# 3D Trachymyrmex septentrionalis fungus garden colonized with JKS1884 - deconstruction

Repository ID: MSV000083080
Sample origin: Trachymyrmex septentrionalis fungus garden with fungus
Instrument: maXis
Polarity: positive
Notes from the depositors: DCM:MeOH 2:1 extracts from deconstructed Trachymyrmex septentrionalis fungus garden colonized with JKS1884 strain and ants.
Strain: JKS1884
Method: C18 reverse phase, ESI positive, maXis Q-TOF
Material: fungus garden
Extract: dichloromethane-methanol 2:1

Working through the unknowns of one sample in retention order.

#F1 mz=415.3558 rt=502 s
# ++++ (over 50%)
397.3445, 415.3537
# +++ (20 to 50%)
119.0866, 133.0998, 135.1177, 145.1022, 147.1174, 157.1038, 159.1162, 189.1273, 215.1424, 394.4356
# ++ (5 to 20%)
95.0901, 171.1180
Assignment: Fragments with one fitting formula: 171.1180 C13H15+, 159.1162 C12H15+, 147.1174 C11H15+, 145.1022 C11H13+, 135.1177 C10H15+, 119.0866 C9H11+. No confident formula. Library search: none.

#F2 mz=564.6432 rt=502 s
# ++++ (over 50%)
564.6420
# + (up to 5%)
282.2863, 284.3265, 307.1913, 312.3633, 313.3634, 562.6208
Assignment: Best ion formula, uncertain: C39H82N+. A better scan would help confirm this.

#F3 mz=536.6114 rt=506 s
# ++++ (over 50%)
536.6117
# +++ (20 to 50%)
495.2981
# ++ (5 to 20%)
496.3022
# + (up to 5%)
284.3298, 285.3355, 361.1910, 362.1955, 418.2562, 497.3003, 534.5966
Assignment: Best ion formula, uncertain: C37H78N+. A better scan would help confirm this.

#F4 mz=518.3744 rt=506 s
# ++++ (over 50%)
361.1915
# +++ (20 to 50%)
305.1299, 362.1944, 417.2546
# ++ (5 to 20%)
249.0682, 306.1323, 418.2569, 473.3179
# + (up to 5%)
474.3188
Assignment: Tentative formulas, best first: C31H53NO3P+ (65% of fragment height). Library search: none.

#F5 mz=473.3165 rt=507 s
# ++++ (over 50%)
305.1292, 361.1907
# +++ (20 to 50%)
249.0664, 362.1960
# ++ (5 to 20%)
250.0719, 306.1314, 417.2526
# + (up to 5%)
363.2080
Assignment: Tentative formulas, best first: C31H41N2O2+ (61% of fragment height). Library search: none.

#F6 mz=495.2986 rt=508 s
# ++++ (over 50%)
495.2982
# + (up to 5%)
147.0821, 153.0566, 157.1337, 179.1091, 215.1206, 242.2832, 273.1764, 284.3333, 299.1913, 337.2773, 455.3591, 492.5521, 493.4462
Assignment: Ion formula C29H45NaO3P+; adduct and structure open. Another ion of the same compound would help confirm this.

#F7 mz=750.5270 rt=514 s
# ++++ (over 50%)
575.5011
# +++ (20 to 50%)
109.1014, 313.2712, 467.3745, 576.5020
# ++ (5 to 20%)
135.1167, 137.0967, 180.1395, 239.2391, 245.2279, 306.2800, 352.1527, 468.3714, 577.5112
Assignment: Fragments with one fitting formula: 137.0967 C9H13O+, 135.1167 C10H15+, 109.1014 C8H13+. No confident formula. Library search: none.

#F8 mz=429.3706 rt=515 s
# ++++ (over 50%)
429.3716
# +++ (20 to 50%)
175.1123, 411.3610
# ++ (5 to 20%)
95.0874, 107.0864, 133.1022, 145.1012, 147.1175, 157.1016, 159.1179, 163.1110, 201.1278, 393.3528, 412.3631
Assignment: Tentatively CCC(CCC(C)C1CCC2C3C(=O)C=C4CC(O)CCC4(C)C3CCC12C)C(C)C or a related isomer (C29H48O2, [M+H]+). Likely class: Steroids and steroid derivatives.
Assigned peaks: 107.0864 C8H11+; 133.1022 C10H13+; 145.1012 C11H13+; 147.1175 C11H15+; 157.1016 C12H13+; 159.1179 C12H15+; 163.1110 C11H15O+; 175.1123 C12H15O+; 201.1278 C14H17O+; 393.3528 C29H45+ loss of 2 H2O; 411.3610 C29H47O+ loss of H2O; 429.3716 precursor
Chance of each structure for C29H48O2 [M+H]+: CCC(CCC(C)C1CCC2C3C(=O)C=C4CC(O)CCC4(C)C3CCC12C)C(C)C (24%); 6alpha-hydroxystigmast-4-en-3-one, CCC(CCC(C)C1CCC2C3CC(O)C4=CC(=O)CCC4(C)C3CCC12C)C(C)C (10%); CCC(CCC(C)C1CCC2C3C(C=O)=C4CC(O)CCC4(C)C3CCC12C)C(C)C (5%); something else (61%)

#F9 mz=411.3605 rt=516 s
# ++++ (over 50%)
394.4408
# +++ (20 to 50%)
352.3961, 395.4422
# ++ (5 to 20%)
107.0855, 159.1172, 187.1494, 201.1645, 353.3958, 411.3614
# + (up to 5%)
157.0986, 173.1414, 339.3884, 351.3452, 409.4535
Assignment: Best ion formula, uncertain: C29H47O+. Another ion of the same compound would help confirm this. Much of the strong signal is not assigned to this ion.

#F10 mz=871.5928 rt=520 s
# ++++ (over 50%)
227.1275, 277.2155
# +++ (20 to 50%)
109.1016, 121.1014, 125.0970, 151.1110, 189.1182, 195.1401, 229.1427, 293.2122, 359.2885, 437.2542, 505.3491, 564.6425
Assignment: Fragments with one fitting formula: 125.0970 C8H13O+, 121.1014 C9H13+, 109.1016 C8H13+. No confident formula. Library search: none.

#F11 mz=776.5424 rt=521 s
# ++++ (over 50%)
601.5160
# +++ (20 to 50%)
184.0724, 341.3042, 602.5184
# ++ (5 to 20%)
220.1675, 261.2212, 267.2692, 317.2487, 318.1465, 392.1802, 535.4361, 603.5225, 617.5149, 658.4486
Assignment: Best ion formula, uncertain: C41H79NO10P+.
Assigned peaks: 184.0724 C9H12O4+•; 261.2212 C18H29O+; 267.2692 C18H35O+; 317.2487 C21H33O2+; 318.1465 C14H25NO5P+; 341.3042 C21H41O3+; 535.4361 C33H59O5+; 617.5149 C39H69O5+; 658.4486 C35H65NO8P+

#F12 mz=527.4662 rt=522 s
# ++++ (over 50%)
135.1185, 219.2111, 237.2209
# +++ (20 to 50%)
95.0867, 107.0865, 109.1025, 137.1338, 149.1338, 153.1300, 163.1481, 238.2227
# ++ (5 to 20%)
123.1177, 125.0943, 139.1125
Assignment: Fragments with one fitting formula: 163.1481 C12H19+, 139.1125 C9H15O+, 123.1177 C9H15+, 107.0865 C8H11+. No confident formula. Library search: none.

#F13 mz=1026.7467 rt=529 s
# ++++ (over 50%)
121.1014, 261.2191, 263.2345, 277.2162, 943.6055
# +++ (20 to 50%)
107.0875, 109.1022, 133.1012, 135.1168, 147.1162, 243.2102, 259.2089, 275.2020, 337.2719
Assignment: Fragments with one fitting formula: 147.1162 C11H15+, 135.1168 C10H15+, 133.1012 C10H13+, 121.1014 C9H13+, 109.1022 C8H13+. No confident formula. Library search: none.

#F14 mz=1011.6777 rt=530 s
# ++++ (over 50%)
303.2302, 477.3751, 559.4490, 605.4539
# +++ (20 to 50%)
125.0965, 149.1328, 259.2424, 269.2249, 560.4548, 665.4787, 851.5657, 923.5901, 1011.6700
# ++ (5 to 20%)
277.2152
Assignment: Fragments with one fitting formula: 149.1328 C11H17+, 125.0965 C8H13O+. No confident formula. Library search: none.

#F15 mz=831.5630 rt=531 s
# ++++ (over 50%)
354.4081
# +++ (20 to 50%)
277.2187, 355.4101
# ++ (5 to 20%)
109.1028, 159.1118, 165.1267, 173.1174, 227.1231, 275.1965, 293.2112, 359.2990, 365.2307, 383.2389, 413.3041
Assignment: No confident formula. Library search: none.

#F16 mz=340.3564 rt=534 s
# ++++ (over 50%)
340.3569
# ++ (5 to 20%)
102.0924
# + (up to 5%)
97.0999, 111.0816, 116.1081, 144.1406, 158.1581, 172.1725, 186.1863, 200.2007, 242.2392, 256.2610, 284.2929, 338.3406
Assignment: Ion C22H46NO+, likely [M+H]+ of C22H45NO; structure open.

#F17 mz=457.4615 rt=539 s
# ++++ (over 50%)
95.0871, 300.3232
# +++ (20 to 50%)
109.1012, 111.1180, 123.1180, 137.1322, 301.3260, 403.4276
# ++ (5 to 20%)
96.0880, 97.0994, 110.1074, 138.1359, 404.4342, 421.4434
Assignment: Best ion formula, uncertain: C29H61O3+. A better scan would help confirm this. Much of the strong signal is not assigned to this ion.

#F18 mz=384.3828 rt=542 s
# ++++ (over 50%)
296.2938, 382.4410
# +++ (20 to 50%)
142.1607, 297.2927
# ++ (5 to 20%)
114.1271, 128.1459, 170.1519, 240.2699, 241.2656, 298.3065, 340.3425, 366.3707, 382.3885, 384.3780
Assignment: Best ion formula, uncertain: C24H50NO2+. A better scan would help confirm this. Much of the strong signal is not assigned to this ion.

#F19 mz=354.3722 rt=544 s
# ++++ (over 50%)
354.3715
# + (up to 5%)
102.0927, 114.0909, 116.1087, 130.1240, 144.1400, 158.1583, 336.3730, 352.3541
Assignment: Ion C23H48NO+, likely [M+H]+ of C23H47NO; structure open.

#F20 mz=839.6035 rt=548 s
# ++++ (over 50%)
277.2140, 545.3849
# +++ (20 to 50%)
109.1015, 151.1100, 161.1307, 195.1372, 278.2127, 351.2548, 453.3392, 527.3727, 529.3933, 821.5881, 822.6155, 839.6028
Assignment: Fragments with one fitting formula: 109.1015 C8H13+. No confident formula. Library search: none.

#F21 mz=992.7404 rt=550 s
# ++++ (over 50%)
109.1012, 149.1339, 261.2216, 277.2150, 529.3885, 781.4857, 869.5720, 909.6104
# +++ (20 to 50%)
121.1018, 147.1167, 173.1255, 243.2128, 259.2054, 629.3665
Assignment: Fragments with one fitting formula: 147.1167 C11H15+, 121.1018 C9H13+, 109.1012 C8H13+. No confident formula. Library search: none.

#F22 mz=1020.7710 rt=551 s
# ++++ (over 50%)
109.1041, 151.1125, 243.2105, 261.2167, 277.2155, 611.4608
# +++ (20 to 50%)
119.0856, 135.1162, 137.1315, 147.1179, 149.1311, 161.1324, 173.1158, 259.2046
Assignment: Fragments with one fitting formula: 161.1324 C12H17+, 151.1125 C10H15O+, 147.1179 C11H15+, 135.1162 C10H15+, 119.0856 C9H11+. No confident formula. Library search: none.

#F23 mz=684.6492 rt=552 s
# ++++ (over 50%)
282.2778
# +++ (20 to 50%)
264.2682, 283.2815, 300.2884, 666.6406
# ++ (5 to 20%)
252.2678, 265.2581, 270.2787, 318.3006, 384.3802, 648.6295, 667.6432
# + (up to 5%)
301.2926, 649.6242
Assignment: Neutral losses: H2O to 666.6406, 2 H2O to 648.6295. No confident formula. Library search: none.

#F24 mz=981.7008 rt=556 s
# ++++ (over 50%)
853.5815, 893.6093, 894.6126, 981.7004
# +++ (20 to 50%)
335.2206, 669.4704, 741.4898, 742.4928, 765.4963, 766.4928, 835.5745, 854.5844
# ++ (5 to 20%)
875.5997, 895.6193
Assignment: No confident formula. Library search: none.

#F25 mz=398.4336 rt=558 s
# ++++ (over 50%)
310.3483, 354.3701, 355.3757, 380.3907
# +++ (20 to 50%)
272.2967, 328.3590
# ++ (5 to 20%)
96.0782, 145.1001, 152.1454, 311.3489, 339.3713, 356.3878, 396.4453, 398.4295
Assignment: Neutral losses: C3H6 to 356.3878. No confident formula. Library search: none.

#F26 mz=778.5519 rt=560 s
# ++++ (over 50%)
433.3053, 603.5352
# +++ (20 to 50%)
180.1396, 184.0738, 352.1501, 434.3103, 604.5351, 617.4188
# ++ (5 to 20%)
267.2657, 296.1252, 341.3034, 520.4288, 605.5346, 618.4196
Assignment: No confident formula. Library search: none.

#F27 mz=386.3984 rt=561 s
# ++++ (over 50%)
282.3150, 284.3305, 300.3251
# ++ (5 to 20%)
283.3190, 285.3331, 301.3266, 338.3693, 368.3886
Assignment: Ion C24H52NO2+, likely [M+H]+ of C24H51NO2; structure open.
Assigned peaks: 282.3150 C19H40N+; 284.3305 C19H42N+; 300.3251 C19H42NO+ loss of C5H10O; 368.3886 C24H50NO+ loss of H2O

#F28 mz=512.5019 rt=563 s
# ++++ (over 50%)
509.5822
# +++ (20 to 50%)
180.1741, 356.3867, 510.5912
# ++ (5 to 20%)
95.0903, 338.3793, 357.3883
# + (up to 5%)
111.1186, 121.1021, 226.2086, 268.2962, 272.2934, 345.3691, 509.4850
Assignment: Best ion formula, uncertain: C32H66NO3+. Much of the strong signal is not assigned to this ion.

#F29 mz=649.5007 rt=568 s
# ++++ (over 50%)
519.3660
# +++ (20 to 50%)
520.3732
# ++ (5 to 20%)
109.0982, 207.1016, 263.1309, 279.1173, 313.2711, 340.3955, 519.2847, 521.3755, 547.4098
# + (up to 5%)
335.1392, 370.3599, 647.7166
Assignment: Best ion formula, uncertain: C37H70NaO7+. A better scan would help confirm this.
Assigned peaks: 207.1016 C12H15O3+; 519.3660 C29H52NaO6+
